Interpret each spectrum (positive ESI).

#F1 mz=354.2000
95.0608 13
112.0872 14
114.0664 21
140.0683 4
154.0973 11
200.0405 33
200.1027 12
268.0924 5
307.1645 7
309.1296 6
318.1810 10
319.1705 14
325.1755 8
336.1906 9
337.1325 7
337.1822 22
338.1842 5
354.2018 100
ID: C15H29N3NaO5+; most likely C15H29N3O5 as [M+Na]+. No structure assigned. This ion alone may not settle the call. Confidence 0.71. Retention 99 s.
Assigned peaks: 95.0608 C5H7N2+; 112.0872 C5H10N3+; 114.0664 C4H8N3O+; 140.0683 C5H11NNaO2+; 154.0973 C7H12N3O+; 200.1027 C8H14N3O3+ (C7H15NaO2 lost); 307.1645 C14H24N2NaO4+ (CH5NO lost); 336.1906 C15H27N3NaO4+ (H2O lost); 354.2018 C15H29N3NaO5+ (precursor)

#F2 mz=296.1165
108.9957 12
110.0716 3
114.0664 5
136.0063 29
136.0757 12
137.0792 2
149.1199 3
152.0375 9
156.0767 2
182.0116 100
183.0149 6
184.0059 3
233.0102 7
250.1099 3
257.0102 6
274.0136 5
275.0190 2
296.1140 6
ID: C11H22NO6S+; most likely C11H21NO6S as [M+H]+. No structure assigned. Likely class: Carboxylic acids and derivatives. Confidence 0.85. Retention 100 s.
Structure candidates for C11H21NO6S [M+H]+, most likely first: CCCCCC(=O)CC(NCCS(=O)(=O)O)C(=O)O (in silico), p=0.19; something else, p=0.81
Assigned peaks: 108.9957 C2H5O3S+ (C9H17NO3 lost); 136.0063 C3H6NO3S+ (C8H16O3 lost); 136.0757 C8H10NO+ (C3H12O5S lost); 152.0375 C4H10NO3S+ (C7H12O3 lost); 182.0116 C4H8NO5S+ (C7H14O lost); 296.1140 C11H22NO6S+ (precursor)

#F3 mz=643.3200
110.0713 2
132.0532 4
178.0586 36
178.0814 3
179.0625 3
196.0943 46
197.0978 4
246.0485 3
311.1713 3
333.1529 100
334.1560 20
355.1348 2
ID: C28H44N8NaO8+; most likely C14H22N4O4 as [2M+Na]+. No structure assigned. This ion alone may not settle the call. Confidence 0.79. Retention 98 s.
Assigned peaks: 132.0532 C5H7N3Na+; 178.0586 C6H9N3NaO2+

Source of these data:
Organism listed for the study: Homo sapiens
MS platform: Q Exactive
Preparation in this study: Soil swab extracts analysed by LC-MS/MS on a Q Exactive; injection blanks and an extraction blank included.
Sample: material: soil beneath corpse left hip; treatment: corpse decomposition; health: post rupture; time: 18 days since placement; setting: pine forest
Data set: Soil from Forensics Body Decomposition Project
